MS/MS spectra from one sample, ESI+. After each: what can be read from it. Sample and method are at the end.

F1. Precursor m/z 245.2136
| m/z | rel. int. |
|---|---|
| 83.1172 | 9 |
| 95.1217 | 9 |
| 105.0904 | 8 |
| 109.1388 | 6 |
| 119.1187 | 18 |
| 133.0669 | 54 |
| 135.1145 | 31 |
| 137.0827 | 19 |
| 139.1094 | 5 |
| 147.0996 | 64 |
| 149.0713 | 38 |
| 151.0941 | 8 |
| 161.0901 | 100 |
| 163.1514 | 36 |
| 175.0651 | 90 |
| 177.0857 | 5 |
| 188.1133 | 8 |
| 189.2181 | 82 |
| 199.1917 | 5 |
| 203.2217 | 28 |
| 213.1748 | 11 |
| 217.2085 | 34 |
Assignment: No annotation. It comes off at 1071 s.

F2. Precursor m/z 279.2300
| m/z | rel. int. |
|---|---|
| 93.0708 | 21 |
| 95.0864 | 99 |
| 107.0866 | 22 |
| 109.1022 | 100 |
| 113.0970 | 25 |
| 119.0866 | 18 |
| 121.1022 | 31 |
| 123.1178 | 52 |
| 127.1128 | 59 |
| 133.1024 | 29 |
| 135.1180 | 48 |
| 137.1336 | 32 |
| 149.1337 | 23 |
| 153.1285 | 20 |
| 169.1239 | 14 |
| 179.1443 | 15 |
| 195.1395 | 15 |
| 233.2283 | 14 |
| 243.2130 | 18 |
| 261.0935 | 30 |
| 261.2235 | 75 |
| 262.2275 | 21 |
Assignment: Fragments with one fitting formula: 127.1128 C8H15O+, 113.0970 C7H13O+. It comes off at 1075 s.

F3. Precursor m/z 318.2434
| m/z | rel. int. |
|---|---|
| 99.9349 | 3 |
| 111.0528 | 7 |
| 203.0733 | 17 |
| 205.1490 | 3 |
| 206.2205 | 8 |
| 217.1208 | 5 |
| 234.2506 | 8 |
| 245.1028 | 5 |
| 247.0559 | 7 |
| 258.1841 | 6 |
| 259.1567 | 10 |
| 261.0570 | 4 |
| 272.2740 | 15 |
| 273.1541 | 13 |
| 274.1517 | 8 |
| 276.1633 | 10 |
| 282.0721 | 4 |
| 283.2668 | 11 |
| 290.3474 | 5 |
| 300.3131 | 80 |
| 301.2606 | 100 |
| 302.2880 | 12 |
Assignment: Ion formula probably C18H33NNaO2+. This ion alone may not settle the call. It comes off at 1080 s.

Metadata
Sample origin: Mus musculus
Mass spectrometer: LTQ Orbitrap Velos
Preparation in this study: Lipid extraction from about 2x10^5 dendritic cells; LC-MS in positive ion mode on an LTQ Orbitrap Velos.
Run details: method: lipidomics, positive mode, LTQ Orbitrap Velos; treatment: untreated; material: dendritic cells; time: 0 h
Data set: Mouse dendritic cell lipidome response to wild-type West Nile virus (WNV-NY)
Keywords: omics, proteomics, West Nile virus
